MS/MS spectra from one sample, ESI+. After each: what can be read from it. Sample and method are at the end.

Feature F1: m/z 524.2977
{"ms2": [[101.060,2],[111.081,2],[113.060,3],[115.076,3],[121.101,1],[123.081,3],[139.076,2],[208.133,100,"C12H18NO2+"],[209.137,7],[236.129,2],[252.123,15,"C13H18NO4+"],[254.139,5,"C13H20NO4+"],[280.118,1],[321.218,93,"C18H29N2O3+"],[322.221,11],[349.213,14,"C19H29N2O4+ loss of C7H13NO4"],[350.217,2],[365.208,8,"C19H29N2O5+ loss of C7H13NO3"],[383.255,3],[434.302,3],[480.308,8,"C25H42N3O6+ loss of CO2"],[481.310,1]]}
Annotation: Tentative composition C26H42N3O8+. This ion alone may not settle the call. Estimated probability 0.67. Eluted at 314 s.

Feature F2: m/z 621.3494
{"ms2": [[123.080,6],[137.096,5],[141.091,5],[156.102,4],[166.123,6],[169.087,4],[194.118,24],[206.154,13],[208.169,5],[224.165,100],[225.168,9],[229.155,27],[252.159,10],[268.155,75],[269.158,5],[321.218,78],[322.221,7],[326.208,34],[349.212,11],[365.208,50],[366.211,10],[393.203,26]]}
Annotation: Candidate ion formulas, none certain: C31H49N4O9+, score 0.21. By mass alone: 166.123 C10H16NO+, 123.080 C8H11O+. Eluted at 335 s.

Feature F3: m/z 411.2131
{"ms2": [[113.060,5,"C6H9O2+"],[115.076,3],[116.071,62,"C5H10NO2+"],[131.070,3],[152.107,17,"C9H14NO+"],[168.102,5,"C9H14NO2+"],[180.102,10,"C10H14NO2+"],[182.082,4],[206.154,100,"C13H20NO+"],[207.158,10],[208.170,84,"C13H22NO+"],[209.173,7],[222.149,4],[224.165,31,"C13H22NO2+ loss of C7H9NO5"],[229.155,4,"C11H21N2O3+ loss of C9H10O4"],[250.144,8,"C14H20NO3+ loss of C6H11NO4"],[252.159,3],[268.155,40,"C14H22NO4+ loss of C6H9NO3"],[269.158,4],[293.150,6,"C15H21N2O4+ loss of C5H10O3"],[321.218,3],[367.223,9,"C19H31N2O5+ loss of CO2"]]}
Annotation: Tentative composition C20H31N2O7+. Estimated probability 0.57. Eluted at 293 s.

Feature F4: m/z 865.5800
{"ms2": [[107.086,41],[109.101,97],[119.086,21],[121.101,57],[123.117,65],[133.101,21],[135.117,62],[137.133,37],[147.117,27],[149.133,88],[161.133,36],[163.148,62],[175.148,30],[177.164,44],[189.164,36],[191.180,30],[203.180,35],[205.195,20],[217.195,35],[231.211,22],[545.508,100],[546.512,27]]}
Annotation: By mass alone: 163.148 C12H19+, 161.133 C12H17+, 149.133 C11H17+, 147.117 C11H15+, 137.133 C10H17+, 135.117 C10H15+, 133.101 C10H13+, 123.117 C9H15+, 121.101 C9H13+, 119.086 C9H11+, 109.101 C8H13+, 107.086 C8H11+. Eluted at 372 s.

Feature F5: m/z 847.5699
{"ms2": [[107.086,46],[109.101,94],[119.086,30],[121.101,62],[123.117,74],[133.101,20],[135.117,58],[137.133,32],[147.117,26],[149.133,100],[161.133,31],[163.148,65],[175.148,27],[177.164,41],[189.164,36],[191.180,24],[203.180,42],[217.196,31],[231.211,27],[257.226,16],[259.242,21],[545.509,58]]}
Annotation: By mass alone: 163.148 C12H19+, 161.133 C12H17+, 149.133 C11H17+, 147.117 C11H15+, 137.133 C10H17+, 135.117 C10H15+, 133.101 C10H13+, 123.117 C9H15+, 121.101 C9H13+, 119.086 C9H11+, 109.101 C8H13+, 107.086 C8H11+. Eluted at 425 s.

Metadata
Organism or sample type: Pseudomonas sp. OK266
Mass spectrometer: Q Exactive
This injection: strain: Pseudomonas sp. OK266; material: culture supernatant; medium: R2A; extract: methanol-water (1:1); method: C18 reverse phase, positive mode, Q Exactive
Study: Populus trees 153 microbial isolates
